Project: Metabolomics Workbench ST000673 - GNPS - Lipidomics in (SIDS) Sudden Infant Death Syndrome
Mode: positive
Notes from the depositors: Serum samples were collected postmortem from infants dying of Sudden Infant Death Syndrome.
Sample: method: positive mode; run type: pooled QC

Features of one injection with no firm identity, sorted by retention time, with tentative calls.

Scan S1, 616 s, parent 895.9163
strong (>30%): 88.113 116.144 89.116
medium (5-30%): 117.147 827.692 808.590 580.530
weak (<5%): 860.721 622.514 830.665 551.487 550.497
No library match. Formula: undetermined. Low-mass fragments fit 116.144 C7H18N+, 88.113 C5H14N+.

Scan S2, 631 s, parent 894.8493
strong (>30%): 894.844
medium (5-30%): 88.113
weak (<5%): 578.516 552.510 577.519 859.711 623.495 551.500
Ion formula probably C56H112NO6+. A better scan would help confirm this.

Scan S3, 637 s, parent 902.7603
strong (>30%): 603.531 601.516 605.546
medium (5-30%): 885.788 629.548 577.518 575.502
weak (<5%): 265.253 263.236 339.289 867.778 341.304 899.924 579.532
Ion formula probably C54H105KNO6+. Another ion of the same compound would help confirm this.

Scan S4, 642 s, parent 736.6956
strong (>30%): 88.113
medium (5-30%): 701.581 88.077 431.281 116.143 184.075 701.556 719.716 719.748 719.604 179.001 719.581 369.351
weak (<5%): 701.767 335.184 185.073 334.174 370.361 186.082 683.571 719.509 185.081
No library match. Candidate ion formulas, none certain: C50H90NO2+ 0.29. Low-mass fragments fit 116.143 C7H18N+, 88.113 C5H14N+.

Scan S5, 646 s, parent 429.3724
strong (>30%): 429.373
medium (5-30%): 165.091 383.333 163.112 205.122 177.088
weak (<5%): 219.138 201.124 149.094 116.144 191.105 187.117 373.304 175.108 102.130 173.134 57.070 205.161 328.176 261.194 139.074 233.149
The ion is C29H49O2+. A better scan would help confirm this.
Annotated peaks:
- 429.373: C29H49O2+ precursor
- 383.333: C27H43O+ (C2H6O lost)
- 219.138: C14H19O2+
- 205.122: C13H17O2+
- 165.091: C10H13O2+
- 163.112: C11H15O+
- 57.070: C4H9+

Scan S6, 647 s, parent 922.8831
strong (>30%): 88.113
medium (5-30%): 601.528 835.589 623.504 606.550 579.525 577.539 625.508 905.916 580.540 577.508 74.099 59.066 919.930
Ion formula probably C58H116NO6+. A better scan would help confirm this.

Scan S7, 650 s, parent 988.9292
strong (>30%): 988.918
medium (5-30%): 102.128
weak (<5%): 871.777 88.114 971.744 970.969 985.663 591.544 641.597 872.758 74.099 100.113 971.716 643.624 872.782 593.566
Ion formula probably C63H122NO6+. A better scan would help confirm this.
Annotated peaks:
- 988.918: C63H122NO6+ precursor
- 643.624: C40H83O5+

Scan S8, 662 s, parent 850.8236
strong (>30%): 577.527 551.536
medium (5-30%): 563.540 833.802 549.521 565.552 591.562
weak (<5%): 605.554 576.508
Ion formula probably C54H108NO5+. A better scan would help confirm this.

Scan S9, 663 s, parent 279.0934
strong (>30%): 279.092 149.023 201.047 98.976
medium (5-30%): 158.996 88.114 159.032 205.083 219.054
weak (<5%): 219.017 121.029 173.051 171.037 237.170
The ion is C18H16OP+. Some main peaks are unassigned, so the spectrum may be mixed.

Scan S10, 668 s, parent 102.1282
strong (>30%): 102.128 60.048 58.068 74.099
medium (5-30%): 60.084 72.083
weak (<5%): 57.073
Ion formula probably C6H16N+. Some main peaks are unassigned, so the spectrum may be mixed.

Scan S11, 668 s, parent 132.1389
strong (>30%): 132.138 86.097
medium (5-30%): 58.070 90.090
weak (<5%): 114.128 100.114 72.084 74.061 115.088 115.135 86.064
Ion formula probably C7H18NO+. A better scan would help confirm this.
Annotated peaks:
- 132.138: C7H18NO+ precursor
- 114.128: C7H16N+ (H2O lost)
- 86.097: C5H12N+ (C2H6O lost)

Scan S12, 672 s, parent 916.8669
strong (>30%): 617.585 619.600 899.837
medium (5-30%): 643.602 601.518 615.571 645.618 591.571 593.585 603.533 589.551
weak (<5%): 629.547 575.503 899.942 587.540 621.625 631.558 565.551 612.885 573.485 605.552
Ion formula probably C59H114NO5+.
Annotated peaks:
- 645.618: C43H81O3+
- 643.602: C43H79O3+
- 619.600: C41H79O3+
- 617.585: C41H77O3+
- 615.571: C41H75O3+
- 603.533: C39H71O4+
- 593.585: C39H77O3+
- 591.571: C39H75O3+

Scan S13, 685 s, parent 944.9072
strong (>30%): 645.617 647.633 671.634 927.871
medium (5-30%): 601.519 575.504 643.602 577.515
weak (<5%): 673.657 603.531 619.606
Ion formula probably C61H118NO5+.
Annotated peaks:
- 927.871: C61H115O5+ (NH3 lost)
- 671.634: C45H83O3+
- 647.633: C43H83O3+
- 645.617: C43H81O3+
- 643.602: C43H79O3+
- 575.504: C37H67O4+

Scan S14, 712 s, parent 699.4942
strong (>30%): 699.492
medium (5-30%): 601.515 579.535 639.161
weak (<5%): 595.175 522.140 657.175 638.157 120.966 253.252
Likely formula C37H73O8P ([M+Na]+, ion C37H73NaO8P+). Likely class: Glycerophospholipids.
Annotated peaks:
- 699.492: C37H73NaO8P+ precursor
- 601.515: C37H70NaO4+ (H3PO4 lost)
- 579.535: C35H72NaO4+ (C2HO4P lost)

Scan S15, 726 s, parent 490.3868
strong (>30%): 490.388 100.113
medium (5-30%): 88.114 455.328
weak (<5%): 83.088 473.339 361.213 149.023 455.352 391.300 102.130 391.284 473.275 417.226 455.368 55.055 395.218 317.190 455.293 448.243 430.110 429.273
Likely formula C30H51NO4 ([M+H]+, ion C30H52NO4+). A better scan would help confirm this.
Annotated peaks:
- 490.388: C30H52NO4+ precursor
- 455.352: C30H47O3+ (H2O + NH3 lost)
- 391.300: C28H39O+ (C2H13NO3 lost)
- 391.284: C24H39O4+ (C6H13N lost)
- 149.023: C8H5O3+
- 100.113: C6H14N+
